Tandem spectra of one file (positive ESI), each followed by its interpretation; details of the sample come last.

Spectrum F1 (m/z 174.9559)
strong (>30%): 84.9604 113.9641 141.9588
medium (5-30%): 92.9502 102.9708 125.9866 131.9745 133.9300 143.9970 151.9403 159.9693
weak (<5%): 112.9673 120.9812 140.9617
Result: Likely inorganic or metal-containing ion. (p = 0.80). RT 846 s.

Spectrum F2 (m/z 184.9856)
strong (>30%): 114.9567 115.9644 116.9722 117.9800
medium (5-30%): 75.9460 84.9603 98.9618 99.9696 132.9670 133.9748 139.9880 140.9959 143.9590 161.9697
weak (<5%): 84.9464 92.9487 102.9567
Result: Likely inorganic or metal-containing ion. (p = 0.80). RT 847 s.

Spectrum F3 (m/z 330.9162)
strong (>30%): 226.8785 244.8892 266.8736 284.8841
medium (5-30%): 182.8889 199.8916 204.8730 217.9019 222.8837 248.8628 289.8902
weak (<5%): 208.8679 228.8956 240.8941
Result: Likely inorganic or metal-containing ion. (p = 0.80). RT 847 s.

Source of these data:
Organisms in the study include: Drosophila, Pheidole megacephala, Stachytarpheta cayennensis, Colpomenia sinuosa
Mass spectrometer: Q Exactive
Preparation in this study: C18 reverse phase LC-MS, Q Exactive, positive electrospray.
Extract: methanol (100%)
Method: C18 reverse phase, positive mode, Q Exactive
Material: seawater dissolved organic matter
Latitude and longitude as deposited: 21.65 N, 158.07 W
Project: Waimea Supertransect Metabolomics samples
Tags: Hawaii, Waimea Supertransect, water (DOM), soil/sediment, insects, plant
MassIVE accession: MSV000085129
